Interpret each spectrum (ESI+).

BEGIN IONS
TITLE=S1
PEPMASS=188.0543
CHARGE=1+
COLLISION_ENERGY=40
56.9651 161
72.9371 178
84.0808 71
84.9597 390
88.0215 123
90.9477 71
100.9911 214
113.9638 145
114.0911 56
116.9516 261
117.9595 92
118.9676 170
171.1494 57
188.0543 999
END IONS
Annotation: Fragments with one fitting formula: 84.0808 C5H10N+. Formula: undetermined. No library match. It comes off at 2.9 min.

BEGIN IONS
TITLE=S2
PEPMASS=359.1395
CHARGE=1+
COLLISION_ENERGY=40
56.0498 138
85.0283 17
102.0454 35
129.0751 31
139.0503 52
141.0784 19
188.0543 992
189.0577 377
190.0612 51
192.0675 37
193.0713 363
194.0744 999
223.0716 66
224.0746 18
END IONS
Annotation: Fragments with one fitting formula: 139.0503 C6H7N2O2+, 56.0498 C3H6N+. Formula: undetermined. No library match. It comes off at 2.9 min.

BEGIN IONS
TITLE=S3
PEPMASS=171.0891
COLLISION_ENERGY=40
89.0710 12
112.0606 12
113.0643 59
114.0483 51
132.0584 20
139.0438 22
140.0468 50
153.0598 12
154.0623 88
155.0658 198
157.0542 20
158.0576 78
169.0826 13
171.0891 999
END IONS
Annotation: Losses from the precursor: NH3 to 154.0623, CH5N to 140.0468. Fragments with one fitting formula: 89.0710 C3H9N2O+. Formula: undetermined. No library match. It comes off at 2.9 min.

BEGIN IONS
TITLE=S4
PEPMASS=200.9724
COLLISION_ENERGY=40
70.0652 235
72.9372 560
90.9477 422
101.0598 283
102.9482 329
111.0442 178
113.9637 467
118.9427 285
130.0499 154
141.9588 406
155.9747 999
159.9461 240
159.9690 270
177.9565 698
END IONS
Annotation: Likely inorganic or metal-containing ion. The spectrum may be mixed. It comes off at 3.0 min.

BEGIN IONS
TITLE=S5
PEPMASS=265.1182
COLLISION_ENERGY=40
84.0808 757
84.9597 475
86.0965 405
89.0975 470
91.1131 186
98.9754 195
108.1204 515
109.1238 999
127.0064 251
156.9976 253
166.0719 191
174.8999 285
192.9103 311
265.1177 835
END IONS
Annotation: Fragments with one fitting formula: 86.0965 C5H12N+, 84.0808 C5H10N+. Formula: undetermined. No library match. It comes off at 2.9 min.

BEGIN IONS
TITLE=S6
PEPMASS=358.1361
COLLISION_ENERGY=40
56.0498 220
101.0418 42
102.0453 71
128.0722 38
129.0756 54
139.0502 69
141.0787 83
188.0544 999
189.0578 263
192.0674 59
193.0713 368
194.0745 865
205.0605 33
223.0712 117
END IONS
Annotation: Fragments with one fitting formula: 139.0502 C6H7N2O2+, 56.0498 C3H6N+. Formula: undetermined. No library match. It comes off at 2.9 min.

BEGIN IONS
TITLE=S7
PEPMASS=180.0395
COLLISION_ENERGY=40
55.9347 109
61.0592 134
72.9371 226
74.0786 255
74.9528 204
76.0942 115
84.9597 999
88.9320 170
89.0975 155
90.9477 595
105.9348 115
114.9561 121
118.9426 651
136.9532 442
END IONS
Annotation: Likely inorganic or metal-containing ion. It comes off at 2.9 min.

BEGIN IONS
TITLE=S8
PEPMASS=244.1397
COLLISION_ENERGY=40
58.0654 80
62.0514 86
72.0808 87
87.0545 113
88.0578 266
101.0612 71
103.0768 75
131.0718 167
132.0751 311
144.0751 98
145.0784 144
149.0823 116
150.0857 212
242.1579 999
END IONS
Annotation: Formula: undetermined. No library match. It comes off at 2.9 min.

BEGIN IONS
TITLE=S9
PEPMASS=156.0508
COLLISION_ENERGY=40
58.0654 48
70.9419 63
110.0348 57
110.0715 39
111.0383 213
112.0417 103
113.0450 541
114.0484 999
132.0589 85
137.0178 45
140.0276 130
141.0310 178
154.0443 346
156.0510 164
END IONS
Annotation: Losses from the precursor: HNCO to 113.0450. Fragments with one fitting formula: 110.0348 C4H4N3O+. Formula: undetermined. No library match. The spectrum may be mixed. It comes off at 2.9 min.

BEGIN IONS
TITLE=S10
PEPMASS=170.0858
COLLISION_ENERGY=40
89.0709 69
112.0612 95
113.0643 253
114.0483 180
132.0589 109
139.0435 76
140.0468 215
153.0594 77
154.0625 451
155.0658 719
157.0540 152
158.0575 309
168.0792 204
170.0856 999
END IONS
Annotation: Losses from the precursor: NH3 to 153.0594, CH5N to 139.0435. Formula: undetermined. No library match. It comes off at 2.9 min.

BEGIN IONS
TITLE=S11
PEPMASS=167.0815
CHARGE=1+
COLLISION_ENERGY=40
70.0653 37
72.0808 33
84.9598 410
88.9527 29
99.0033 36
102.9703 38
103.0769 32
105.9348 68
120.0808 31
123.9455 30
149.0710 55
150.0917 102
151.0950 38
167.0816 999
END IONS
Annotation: Losses from the precursor: H2O to 149.0710. Fragments with one fitting formula: 120.0808 C8H10N+, 72.0808 C4H10N+, 70.0653 C4H8N+. Formula: undetermined. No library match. It comes off at 2.8 min.

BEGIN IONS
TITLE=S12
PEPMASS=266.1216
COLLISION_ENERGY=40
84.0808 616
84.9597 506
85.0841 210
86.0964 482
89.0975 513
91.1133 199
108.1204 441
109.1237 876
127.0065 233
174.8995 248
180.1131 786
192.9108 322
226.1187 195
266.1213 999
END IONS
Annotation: Fragments with one fitting formula: 86.0964 C5H12N+, 84.0808 C5H10N+. Formula: undetermined. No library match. It comes off at 2.9 min.

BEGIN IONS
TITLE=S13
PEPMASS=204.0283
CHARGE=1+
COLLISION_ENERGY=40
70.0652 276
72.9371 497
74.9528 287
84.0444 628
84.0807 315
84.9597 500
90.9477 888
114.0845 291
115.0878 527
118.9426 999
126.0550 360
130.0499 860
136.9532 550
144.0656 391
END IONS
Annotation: Fragments with one fitting formula: 130.0499 C5H8NO3+, 126.0550 C6H8NO2+, 84.0444 C4H6NO+. Formula: undetermined. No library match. It comes off at 2.9 min.

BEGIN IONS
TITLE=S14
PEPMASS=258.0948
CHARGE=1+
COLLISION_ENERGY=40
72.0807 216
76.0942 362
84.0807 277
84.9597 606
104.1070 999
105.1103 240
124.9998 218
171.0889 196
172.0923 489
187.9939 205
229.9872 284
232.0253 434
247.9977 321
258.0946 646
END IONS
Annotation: Fragments with one fitting formula: 104.1070 C5H14NO+, 84.0807 C5H10N+, 72.0807 C4H10N+. Formula: undetermined. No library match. It comes off at 2.9 min.

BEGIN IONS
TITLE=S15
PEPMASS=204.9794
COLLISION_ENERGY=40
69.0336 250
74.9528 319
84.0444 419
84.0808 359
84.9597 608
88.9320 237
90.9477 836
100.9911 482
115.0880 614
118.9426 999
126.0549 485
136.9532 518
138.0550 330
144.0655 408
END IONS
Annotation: Fragments with one fitting formula: 69.0336 C4H5O+. Formula: undetermined. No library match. It comes off at 2.9 min.

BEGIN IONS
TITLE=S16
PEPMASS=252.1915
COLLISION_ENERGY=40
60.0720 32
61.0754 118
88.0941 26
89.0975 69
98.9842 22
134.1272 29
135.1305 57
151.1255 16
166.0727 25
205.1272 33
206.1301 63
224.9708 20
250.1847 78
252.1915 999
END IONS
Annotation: Formula: undetermined. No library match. It comes off at 2.9 min.

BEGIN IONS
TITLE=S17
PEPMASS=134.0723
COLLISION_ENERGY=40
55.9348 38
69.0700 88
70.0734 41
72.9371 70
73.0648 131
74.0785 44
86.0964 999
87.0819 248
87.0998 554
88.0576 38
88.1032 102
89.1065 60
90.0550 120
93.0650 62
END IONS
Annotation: Fragments with one fitting formula: 86.0964 C5H12N+, 69.0700 C5H9+. Formula: undetermined. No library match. The spectrum may be mixed. It comes off at 2.9 min.

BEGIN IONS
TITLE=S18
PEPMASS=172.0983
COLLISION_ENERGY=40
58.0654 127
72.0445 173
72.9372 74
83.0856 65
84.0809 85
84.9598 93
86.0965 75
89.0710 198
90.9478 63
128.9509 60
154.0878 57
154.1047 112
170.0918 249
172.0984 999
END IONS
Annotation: Losses from the precursor: H2O to 154.0878. Fragments with one fitting formula: 86.0965 C5H12N+, 84.0809 C5H10N+, 83.0856 C6H11+, 72.0445 C3H6NO+, 58.0654 C3H8N+. Formula: undetermined. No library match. It comes off at 2.8 min.

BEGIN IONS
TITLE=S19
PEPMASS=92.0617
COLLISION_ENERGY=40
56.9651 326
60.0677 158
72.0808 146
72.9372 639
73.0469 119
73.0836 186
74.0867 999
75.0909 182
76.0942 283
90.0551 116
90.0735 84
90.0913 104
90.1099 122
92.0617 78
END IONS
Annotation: Best ion formula, uncertain: C3H8NO2+. What was isolated is the M+2 isotope of that ion. It comes off at 2.9 min.

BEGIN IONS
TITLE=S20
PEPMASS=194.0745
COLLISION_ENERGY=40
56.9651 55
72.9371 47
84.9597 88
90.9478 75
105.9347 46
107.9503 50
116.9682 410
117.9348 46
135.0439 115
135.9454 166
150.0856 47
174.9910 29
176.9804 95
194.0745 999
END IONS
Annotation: Losses from the precursor: CO2 to 150.0856. Formula: undetermined. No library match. It comes off at 2.9 min.

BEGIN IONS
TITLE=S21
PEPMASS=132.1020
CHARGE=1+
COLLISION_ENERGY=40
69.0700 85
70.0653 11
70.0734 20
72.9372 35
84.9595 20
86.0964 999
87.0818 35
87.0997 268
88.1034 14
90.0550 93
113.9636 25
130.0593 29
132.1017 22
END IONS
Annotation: Losses from the precursor: CH2O2 to 86.0964. Fragments with one fitting formula: 90.0550 C3H8NO2+, 86.0964 C5H12N+, 69.0700 C5H9+. Formula: undetermined. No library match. It comes off at 2.9 min.

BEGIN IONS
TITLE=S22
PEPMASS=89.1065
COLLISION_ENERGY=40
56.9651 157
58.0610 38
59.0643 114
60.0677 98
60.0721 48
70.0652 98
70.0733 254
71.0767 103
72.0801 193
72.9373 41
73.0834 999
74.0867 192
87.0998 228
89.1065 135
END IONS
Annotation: Losses from the precursor: NH3 to 72.0801. Formula: undetermined. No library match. It comes off at 2.8 min.

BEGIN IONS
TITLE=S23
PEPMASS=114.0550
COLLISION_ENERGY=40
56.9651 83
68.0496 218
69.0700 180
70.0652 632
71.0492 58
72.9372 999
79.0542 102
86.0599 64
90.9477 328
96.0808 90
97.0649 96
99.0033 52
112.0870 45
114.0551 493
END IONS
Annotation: Losses from the precursor: CO2 to 70.0652. Fragments with one fitting formula: 86.0599 C4H8NO+, 71.0492 C4H7O+, 70.0652 C4H8N+, 68.0496 C4H6N+. Formula: undetermined. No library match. The spectrum may be mixed. It comes off at 3.0 min.

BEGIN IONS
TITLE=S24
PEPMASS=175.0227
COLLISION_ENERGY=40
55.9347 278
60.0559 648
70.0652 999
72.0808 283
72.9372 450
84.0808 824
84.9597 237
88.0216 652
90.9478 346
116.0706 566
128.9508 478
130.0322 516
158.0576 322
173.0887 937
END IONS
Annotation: Formula: undetermined. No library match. The spectrum may be mixed. It comes off at 2.9 min.

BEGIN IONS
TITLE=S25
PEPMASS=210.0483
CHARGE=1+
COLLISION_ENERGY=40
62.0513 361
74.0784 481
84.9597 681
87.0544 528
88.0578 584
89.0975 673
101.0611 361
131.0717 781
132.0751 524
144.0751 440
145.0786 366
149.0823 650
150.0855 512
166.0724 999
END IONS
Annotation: Formula: undetermined. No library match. It comes off at 2.9 min.

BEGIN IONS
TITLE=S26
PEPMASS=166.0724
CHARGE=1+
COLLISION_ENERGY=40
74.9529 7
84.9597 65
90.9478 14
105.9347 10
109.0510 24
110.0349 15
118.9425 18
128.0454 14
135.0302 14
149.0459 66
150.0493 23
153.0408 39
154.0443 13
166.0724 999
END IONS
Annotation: Losses from the precursor: NH3 to 149.0459, CH5N to 135.0302. Fragments with one fitting formula: 149.0459 C6H5N4O+, 135.0302 C5H3N4O+, 110.0349 C4H4N3O+, 109.0510 C4H5N4+. Formula: undetermined. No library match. It comes off at 2.9 min.

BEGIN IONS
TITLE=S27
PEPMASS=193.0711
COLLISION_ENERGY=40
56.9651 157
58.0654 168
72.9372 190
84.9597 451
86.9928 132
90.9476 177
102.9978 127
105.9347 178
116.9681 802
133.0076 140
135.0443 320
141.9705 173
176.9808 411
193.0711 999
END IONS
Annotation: Fragments with one fitting formula: 58.0654 C3H8N+. Formula: undetermined. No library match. It comes off at 2.9 min.

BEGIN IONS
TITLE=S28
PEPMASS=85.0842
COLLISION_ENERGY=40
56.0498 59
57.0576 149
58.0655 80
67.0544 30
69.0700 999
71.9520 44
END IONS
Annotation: Best ion formula, uncertain: C5H10N+. What was isolated is the M+1 isotope of that ion. It comes off at 2.8 min.

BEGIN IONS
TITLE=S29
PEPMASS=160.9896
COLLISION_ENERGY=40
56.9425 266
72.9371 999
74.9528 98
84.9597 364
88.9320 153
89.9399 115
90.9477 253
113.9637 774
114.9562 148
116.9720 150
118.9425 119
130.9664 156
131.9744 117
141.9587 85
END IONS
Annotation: Likely inorganic or metal-containing ion. It comes off at 3.0 min.

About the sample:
Organism: Caenorhabditis elegans
This injection: method: positive mode; treatment: heat shock; extract: Unfractionated
Data set: Heatshock response of C. elegans using IROA (II)
Repository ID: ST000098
